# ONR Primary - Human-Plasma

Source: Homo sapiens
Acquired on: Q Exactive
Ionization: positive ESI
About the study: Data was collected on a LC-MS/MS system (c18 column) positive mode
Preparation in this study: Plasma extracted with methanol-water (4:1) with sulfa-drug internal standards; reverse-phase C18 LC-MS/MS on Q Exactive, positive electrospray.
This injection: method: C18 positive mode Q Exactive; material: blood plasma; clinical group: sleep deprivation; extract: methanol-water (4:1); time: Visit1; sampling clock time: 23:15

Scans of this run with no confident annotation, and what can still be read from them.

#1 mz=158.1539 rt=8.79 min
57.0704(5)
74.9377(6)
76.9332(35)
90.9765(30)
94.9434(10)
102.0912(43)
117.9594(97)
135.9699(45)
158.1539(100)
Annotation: Likely formula C9H19NO ([M+H]+, ion C9H20NO+).

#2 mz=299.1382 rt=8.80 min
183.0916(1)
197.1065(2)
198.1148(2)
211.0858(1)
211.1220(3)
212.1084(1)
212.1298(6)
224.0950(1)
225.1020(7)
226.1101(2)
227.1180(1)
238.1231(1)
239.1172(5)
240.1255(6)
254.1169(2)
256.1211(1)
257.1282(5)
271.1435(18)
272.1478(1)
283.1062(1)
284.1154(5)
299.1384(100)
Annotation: Ion formula probably C17H19N2O3+. A better scan would help confirm this.
Peak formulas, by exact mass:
  299.1384: precursor
  284.1154: C16H16N2O3+•
  271.1435: C16H19N2O2+ (CO lost)
  257.1282: C15H17N2O2+ (C2H2O lost)
  254.1169: C16H16NO2+ (CH3NO lost)
  240.1255: C15H16N2O+•
  239.1172: C15H15N2O+ (C2H4O2 lost)
  238.1231: C16H16NO+ (CH3NO2 lost)
  226.1101: C14H14N2O+•
  225.1020: C14H13N2O+ (C3H6O2 lost)
  212.1298: C14H16N2+•
  211.1220: C14H15N2+ (C3H4O3 lost)
  211.0858: C13H11N2O+ (C4H8O2 lost)
  198.1148: C13H14N2+•
  197.1065: C13H13N2+
  183.0916: C12H11N2+

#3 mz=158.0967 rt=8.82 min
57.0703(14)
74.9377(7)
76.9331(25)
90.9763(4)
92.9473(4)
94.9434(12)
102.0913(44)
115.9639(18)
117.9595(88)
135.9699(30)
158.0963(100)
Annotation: Likely inorganic or metal-containing ion.

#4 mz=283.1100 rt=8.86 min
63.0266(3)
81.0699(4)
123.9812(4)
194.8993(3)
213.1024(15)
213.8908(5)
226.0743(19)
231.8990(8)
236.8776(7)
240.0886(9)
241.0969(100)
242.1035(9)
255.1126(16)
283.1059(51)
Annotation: Likely formula C16H14N2O3 ([M+H]+, ion C16H15N2O3+).
Peak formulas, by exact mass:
  283.1059: precursor
  255.1126: C15H15N2O2+ (CO lost)
  241.0969: C14H13N2O2+ (C2H2O lost)
  226.0743: C13H10N2O2+•
  213.1024: C13H13N2O+ (C3H2O2 lost)

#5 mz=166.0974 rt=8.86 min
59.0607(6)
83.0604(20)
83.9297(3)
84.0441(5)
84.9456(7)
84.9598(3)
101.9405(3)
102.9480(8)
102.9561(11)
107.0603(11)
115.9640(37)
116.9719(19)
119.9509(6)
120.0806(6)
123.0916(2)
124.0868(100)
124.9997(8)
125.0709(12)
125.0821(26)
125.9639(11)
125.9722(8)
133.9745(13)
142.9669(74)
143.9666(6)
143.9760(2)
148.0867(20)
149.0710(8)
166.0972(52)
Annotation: Likely formula C8H11N3O ([M+H]+, ion C8H12N3O+).

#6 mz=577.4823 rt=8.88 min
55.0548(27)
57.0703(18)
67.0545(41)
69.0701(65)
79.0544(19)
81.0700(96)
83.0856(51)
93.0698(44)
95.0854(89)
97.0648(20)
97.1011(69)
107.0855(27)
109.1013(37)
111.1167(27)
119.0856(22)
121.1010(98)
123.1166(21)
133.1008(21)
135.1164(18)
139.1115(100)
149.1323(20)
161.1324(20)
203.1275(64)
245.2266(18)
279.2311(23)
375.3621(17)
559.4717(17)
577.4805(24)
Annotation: Tentatively the lipid FA 36:3;O4 (C36H66O6, [M+H-H2O]+).
Peak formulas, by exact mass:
  577.4805: precursor
  559.4717: C36H63O4+ (H2O lost)
  375.3621: C26H47O+
  279.2311: C18H31O2+
  245.2266: C18H29+
  203.1275: C10H19O4+
  161.1324: C12H17+
  149.1323: C11H17+
  139.1115: C9H15O+
  135.1164: C10H15+
  133.1008: C10H13+
  123.1166: C9H15+
  121.1010: C9H13+
  119.0856: C9H11+
  111.1167: C8H15+
  109.1013: C8H13+
  107.0855: C8H11+
  97.1011: C7H13+
  97.0648: C6H9O+
  95.0854: C7H11+
  93.0698: C7H9+
  83.0856: C6H11+
  81.0700: C6H9+
  79.0544: C6H7+
  69.0701: C5H9+
  67.0545: C5H7+
  57.0703: C4H9+
  55.0548: C4H7+

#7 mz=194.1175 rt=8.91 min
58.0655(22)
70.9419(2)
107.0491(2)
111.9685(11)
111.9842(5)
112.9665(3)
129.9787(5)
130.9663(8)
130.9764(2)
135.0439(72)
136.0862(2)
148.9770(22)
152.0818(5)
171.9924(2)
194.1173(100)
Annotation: Tentatively (4-carboxyphenyl)methyl-trimethylazanium, C[N+](C)(C)Cc1ccc(C(=O)O)cc1 (C11H16NO2, [M]+).
Peak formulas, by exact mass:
  194.1173: precursor
  135.0439: C8H7O2+ (C3H9N lost)
  58.0655: C3H8N+
Candidates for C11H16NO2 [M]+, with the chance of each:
  (4-carboxyphenyl)methyl-trimethylazanium, C[N+](C)(C)Cc1ccc(C(=O)O)cc1 52%
  something else 48%

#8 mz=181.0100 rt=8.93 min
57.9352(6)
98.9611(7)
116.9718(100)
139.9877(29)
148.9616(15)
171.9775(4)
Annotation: Likely inorganic or metal-containing ion.

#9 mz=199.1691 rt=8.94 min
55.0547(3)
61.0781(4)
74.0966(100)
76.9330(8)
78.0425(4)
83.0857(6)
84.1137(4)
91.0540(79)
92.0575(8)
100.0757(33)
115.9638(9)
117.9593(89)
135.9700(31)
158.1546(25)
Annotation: Likely formula C12H22O2 ([M+H]+, ion C12H23O2+). Some main peaks are unassigned, so the spectrum may be mixed.

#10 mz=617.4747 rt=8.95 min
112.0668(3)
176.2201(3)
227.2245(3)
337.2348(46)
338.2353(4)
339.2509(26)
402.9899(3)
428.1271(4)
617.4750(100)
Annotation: Ion formula probably C36H66NaO6+.
Peak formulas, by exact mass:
  617.4750: precursor
  339.2509: C18H36NaO4+
  337.2348: C18H34NaO4+

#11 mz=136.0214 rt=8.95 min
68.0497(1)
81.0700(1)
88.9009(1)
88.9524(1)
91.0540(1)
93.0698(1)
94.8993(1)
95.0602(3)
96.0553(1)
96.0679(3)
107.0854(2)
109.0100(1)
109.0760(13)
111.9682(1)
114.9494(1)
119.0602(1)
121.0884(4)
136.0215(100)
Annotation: Ion formula probably C7H6NS+. The call may need more than this one scan.

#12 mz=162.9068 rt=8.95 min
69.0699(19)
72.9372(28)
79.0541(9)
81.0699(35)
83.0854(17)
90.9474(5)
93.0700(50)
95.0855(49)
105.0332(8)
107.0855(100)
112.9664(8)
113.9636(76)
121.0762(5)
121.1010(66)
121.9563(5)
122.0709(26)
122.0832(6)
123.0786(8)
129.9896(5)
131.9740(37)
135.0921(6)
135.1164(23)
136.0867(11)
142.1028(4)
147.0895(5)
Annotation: Likely inorganic or metal-containing ion. A better scan would help confirm this.

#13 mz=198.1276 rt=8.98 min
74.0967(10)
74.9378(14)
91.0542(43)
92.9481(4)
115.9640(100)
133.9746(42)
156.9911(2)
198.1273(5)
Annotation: Composition C14H16N+; not identified further. Some main peaks are unassigned, so the spectrum may be mixed.

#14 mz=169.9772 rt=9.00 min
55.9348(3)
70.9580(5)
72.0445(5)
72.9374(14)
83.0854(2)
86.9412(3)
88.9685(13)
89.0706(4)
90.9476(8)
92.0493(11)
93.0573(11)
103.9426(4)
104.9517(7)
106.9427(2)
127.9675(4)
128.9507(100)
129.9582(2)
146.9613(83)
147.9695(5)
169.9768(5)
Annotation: Likely inorganic or metal-containing ion.

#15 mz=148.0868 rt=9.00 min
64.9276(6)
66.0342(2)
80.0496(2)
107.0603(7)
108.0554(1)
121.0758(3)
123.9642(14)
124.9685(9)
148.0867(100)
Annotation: Composition C8H10N3+; not identified further.

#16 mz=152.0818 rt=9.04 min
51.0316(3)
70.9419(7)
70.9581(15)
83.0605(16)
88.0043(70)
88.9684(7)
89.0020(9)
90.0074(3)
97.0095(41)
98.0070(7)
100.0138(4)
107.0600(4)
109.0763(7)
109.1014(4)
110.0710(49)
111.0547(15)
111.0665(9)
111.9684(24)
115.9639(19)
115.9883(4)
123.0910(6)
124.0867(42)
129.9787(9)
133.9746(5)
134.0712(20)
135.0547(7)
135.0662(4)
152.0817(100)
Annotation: Composition C7H10N3O+; not identified further.

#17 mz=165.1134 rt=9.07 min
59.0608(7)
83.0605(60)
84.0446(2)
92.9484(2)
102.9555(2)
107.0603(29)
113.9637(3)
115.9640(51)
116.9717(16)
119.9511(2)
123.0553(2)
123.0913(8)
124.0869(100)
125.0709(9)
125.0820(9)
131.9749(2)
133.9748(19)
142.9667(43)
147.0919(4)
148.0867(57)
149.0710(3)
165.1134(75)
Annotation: Ion formula probably C8H13N4+.
Peak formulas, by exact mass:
  165.1134: precursor
  148.0867: C8H10N3+ (NH3 lost)
  125.0820: C5H9N4+ (C3H4 lost)
  124.0869: C6H10N3+ (C2H3N lost)
  123.0913: C7H11N2+ (CH2N2 lost)
  107.0603: C6H7N2+ (C2H6N2 lost)
  83.0605: C4H7N2+ (C4H6N2 lost)
  59.0608: C2H7N2+

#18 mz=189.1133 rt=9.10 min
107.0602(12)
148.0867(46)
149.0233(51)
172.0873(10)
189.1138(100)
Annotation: Composition C10H13N4+; not identified further.
Peak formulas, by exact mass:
  189.1138: precursor
  172.0873: C10H10N3+ (NH3 lost)
  148.0867: C8H10N3+ (C2H3N lost)
  107.0602: C6H7N2+ (C4H6N2 lost)

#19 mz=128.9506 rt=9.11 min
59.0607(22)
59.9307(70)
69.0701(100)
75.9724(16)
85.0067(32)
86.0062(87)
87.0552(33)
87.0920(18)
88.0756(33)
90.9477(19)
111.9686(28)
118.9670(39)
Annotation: Likely inorganic or metal-containing ion. A better scan would help confirm this.
